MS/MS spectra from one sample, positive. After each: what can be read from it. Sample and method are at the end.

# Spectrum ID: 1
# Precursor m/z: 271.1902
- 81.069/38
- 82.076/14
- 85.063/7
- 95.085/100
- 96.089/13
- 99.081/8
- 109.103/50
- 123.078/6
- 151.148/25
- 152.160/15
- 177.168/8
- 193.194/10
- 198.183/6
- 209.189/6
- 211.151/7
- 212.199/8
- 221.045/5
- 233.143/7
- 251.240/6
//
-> Likely formula C15H26O4 ([M+H]+, ion C15H27O4+). A better scan would help confirm this. (p = 0.85). Observed at 336 s.
Peak assignments: 81.069: C6H9+ | 95.085: C7H11+ | 99.081: C6H11O+ | 151.148: C11H19+ | 193.194: C14H25+ (CH2O4 lost) | 209.189: C14H25O+ (CH2O3 lost)

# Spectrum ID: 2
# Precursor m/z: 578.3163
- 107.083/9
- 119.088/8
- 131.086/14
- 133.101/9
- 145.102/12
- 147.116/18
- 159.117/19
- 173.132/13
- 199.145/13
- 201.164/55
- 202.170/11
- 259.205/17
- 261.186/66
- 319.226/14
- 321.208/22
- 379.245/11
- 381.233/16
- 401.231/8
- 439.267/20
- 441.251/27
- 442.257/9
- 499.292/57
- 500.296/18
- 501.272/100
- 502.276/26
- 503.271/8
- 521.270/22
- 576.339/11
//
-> Ion formula probably C27H48NO12+. A better scan would help confirm this. (p = 0.87). Observed at 329 s.
Peak assignments: 131.086: C10H11+ | 133.101: C10H13+ | 145.102: C11H13+ | 147.116: C11H15+ | 159.117: C12H15+ | 173.132: C13H17+ | 201.164: C15H21+ | 202.170: C15H22+• | 259.205: C18H27O+ | 261.186: C17H25O2+ | 319.226: C20H31O3+ | 401.231: C24H33O5+ | 439.267: C24H39O7+ | 441.251: C26H35NO5+• | 499.292: C26H43O9+ (CH5NO3 lost)

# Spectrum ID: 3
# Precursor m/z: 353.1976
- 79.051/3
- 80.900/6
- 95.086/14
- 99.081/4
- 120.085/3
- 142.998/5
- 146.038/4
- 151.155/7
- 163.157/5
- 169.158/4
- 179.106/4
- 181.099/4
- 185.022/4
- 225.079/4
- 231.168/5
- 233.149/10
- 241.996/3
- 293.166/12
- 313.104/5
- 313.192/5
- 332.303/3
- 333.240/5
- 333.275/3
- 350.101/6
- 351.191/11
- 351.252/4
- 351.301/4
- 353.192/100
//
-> Small ions: 99.081 C6H11O+. No confident formula. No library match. Observed at 332 s.

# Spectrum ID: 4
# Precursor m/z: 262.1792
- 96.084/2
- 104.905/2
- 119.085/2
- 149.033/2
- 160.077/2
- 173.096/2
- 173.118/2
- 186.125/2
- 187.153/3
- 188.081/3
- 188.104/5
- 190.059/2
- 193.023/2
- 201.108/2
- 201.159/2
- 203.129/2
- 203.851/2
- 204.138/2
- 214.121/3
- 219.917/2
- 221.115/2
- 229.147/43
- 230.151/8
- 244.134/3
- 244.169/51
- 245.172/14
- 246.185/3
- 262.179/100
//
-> Ion formula probably C16H24NO2+. A better scan would help confirm this. (p = 0.90). Observed at 335 s.
Peak assignments: 204.138: C13H18NO+ (C3H6O lost) | 214.121: C14H16NO+ (C2H8O lost) | 229.147: C15H19NO+• | 244.169: C16H22NO+ (H2O lost) | 262.179: precursor

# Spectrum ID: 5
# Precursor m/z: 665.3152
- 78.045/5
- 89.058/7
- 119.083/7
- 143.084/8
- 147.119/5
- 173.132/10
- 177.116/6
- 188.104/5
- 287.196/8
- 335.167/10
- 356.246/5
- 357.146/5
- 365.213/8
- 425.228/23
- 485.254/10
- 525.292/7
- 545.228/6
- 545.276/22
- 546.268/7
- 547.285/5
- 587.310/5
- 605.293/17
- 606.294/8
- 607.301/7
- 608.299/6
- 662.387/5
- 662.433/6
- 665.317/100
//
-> Ion formula probably C32H50NaO13+. (p = 0.80). Observed at 332 s.
Peak assignments: 173.132: C13H17+ | 287.196: C17H28NaO2+ | 425.228: C24H34NaO5+ | 525.292: C24H45O12+ | 545.276: C30H41O9+ | 546.268: C26H42O12+• | 547.285: C28H44NaO9+ | 605.293: C30H46NaO11+ (C2H4O2 lost) | 665.317: precursor

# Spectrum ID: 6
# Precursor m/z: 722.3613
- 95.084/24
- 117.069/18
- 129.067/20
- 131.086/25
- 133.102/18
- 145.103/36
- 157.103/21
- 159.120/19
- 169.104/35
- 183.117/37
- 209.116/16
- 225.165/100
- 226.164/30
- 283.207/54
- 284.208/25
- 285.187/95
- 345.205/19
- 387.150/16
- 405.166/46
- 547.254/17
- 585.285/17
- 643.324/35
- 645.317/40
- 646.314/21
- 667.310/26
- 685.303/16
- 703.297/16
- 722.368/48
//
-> Ion formula probably C33H56NO16+. A better scan would help confirm this. Observed at 327 s.

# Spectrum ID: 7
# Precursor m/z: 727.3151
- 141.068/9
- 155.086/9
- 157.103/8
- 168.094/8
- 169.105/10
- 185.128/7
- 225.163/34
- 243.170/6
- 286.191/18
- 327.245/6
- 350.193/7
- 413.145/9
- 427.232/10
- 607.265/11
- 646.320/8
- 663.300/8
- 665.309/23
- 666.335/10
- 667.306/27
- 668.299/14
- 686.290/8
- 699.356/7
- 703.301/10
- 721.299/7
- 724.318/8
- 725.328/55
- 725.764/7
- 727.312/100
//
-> Ion formula probably C33H52NaO16+. Another ion of the same compound would help confirm this. Observed at 327 s.

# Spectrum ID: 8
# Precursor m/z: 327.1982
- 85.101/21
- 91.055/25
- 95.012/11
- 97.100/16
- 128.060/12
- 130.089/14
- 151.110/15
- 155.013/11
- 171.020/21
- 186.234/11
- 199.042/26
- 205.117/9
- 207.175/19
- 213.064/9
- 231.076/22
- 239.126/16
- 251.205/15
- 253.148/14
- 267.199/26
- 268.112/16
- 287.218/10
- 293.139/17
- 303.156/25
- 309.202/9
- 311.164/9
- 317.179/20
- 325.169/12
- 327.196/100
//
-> Ion formula probably C18H31O3S+. A better scan would help confirm this. Observed at 331 s.

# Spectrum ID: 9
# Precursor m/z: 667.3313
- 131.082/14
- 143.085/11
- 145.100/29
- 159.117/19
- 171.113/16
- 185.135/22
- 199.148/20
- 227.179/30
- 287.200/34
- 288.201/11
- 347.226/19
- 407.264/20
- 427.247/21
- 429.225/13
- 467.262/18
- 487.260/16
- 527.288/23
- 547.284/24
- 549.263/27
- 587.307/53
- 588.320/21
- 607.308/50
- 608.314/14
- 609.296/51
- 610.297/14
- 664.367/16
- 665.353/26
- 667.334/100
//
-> Losses from the precursor: C2H4O2 to 607.308. Small ions: 159.117 C12H15+, 145.100 C11H13+, 143.085 C11H11+. No confident formula. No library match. Observed at 338 s.

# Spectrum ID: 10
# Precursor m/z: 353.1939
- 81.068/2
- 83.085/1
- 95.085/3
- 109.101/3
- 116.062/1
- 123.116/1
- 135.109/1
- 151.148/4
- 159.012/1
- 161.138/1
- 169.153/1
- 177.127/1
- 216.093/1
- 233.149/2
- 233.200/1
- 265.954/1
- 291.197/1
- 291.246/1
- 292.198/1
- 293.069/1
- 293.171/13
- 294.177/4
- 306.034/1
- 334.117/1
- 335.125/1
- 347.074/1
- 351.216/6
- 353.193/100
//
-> The ion is C17H30NaO6+. A better scan would help confirm this. (p = 0.93). Observed at 335 s.
Peak assignments: 83.085: C6H11+ | 95.085: C7H11+ | 109.101: C8H13+ | 123.116: C9H15+ | 151.148: C11H19+ | 177.127: C12H17O+ | 233.149: C13H22NaO2+ | 293.171: C15H26NaO4+ (C2H4O2 lost) | 353.193: precursor

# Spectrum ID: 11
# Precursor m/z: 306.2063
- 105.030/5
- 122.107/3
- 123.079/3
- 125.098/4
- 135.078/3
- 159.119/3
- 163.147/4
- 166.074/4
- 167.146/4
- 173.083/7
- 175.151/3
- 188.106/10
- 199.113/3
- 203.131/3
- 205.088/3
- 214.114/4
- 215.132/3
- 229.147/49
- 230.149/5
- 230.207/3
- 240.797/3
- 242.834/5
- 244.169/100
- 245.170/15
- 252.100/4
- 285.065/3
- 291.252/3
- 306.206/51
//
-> Likely formula C18H27NO3 ([M+H]+, ion C18H28NO3+). (p = 0.79). Observed at 337 s.
Peak assignments: 188.106: C12H14NO+ | 229.147: C15H19NO+• | 244.169: C16H22NO+ (C2H6O2 lost) | 306.206: precursor

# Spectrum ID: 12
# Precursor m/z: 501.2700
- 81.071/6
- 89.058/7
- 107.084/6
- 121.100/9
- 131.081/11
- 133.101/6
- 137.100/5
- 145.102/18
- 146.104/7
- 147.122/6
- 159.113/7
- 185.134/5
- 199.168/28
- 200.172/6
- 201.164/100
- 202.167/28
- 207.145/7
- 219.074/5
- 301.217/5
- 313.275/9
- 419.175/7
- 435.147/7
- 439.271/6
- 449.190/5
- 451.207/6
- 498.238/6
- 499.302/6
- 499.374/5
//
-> Ion formula probably C25H41O10+. (p = 0.84). Observed at 336 s.
Peak assignments: 81.071: C6H9+ | 107.084: C8H11+ | 121.100: C9H13+ | 133.101: C10H13+ | 199.168: C12H23O2+ | 201.164: C15H21+ | 301.217: C20H29O2+ | 439.271: C24H39O7+ (CH2O3 lost)

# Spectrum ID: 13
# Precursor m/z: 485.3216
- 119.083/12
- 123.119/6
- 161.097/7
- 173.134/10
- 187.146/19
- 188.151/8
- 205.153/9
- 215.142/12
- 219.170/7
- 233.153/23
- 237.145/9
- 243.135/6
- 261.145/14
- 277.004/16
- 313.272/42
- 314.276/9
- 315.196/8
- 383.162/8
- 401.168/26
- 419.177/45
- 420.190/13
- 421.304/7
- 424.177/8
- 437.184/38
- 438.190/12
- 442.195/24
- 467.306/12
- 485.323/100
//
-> Losses from the precursor: CH2O2 + H2O to 421.304. No confident formula. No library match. Observed at 338 s.

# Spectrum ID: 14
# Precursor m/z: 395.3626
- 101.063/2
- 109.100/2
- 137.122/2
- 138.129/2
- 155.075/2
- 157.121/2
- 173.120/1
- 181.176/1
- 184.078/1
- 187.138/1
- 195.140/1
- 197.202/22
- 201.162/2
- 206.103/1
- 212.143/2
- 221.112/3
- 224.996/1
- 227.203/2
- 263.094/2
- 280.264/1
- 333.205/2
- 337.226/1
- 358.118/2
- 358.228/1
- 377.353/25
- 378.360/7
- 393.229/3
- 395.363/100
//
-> Ion formula probably C24H47N2O2+. (p = 0.63). Observed at 332 s.
Peak assignments: 109.100: C8H13+ | 157.121: C9H17O2+ | 280.264: C18H34NO+ | 377.353: C24H45N2O+ (H2O lost) | 395.363: precursor

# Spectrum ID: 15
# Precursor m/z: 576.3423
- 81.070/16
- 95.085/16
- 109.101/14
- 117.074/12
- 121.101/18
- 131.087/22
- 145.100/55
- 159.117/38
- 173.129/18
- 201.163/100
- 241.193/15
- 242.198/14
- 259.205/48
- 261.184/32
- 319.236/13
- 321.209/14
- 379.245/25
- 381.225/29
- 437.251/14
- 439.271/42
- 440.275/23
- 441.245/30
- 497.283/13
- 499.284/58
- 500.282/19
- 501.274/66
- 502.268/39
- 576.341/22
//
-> Small ions: 159.117 C12H15+, 145.100 C11H13+, 121.101 C9H13+, 109.101 C8H13+, 95.085 C7H11+, 81.070 C6H9+. No confident formula. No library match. Observed at 331 s.

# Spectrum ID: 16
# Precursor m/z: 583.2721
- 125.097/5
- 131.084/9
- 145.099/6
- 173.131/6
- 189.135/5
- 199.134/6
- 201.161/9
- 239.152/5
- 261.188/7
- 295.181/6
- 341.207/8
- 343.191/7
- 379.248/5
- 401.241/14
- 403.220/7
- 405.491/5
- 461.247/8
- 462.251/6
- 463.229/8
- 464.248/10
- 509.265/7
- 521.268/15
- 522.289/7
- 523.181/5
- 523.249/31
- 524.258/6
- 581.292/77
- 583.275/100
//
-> Ion formula probably C27H44NaO12+. A better scan would help confirm this. Observed at 332 s.

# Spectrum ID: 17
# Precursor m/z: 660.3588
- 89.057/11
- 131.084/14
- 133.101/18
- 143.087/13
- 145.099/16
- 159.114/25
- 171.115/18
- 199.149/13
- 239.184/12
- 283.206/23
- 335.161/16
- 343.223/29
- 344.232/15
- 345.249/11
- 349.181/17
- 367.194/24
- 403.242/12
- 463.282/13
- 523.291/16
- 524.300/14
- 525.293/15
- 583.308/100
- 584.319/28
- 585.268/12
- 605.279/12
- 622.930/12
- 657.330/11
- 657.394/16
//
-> Ion formula probably C32H54NO13+. (p = 0.60). Observed at 332 s.
Peak assignments: 131.084: C10H11+ | 133.101: C10H13+ | 283.206: C20H27O+ | 344.232: C22H32O3+• | 367.194: C16H31O9+ | 463.282: C30H39O4+ | 524.300: C31H42NO6+ | 525.293: C27H43NO9+• | 583.308: C30H47O11+ (C2H7NO2 lost) | 584.319: C30H48O11+•

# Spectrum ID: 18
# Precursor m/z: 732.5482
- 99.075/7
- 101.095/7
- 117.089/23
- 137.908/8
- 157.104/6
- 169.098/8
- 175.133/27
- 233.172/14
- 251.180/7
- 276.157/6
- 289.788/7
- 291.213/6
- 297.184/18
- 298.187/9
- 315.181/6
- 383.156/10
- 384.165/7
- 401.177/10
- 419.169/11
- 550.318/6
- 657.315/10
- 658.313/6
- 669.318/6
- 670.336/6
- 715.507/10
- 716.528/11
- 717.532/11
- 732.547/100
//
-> Ion formula probably C36H78NO13+. A better scan would help confirm this. Observed at 334 s.

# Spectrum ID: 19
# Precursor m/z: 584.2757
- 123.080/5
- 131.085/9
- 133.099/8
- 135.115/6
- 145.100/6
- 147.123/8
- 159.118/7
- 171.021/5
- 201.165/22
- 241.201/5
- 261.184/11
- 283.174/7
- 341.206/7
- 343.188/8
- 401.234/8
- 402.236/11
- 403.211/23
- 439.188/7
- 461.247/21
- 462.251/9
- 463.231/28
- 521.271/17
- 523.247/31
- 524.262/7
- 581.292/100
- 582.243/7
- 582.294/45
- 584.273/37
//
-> Ion formula probably C27H44NaO12+. What was isolated is the M+1 isotope of that ion. Observed at 330 s.

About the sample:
Source: Homo sapiens
Instrument: maXis
Preparation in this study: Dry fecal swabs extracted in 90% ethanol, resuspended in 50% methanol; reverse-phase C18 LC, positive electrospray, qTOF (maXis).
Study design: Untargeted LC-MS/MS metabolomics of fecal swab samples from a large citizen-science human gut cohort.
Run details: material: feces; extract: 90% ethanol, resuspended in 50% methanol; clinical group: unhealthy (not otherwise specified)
Project: AmericanGut3K dataset
Tags: Fecal
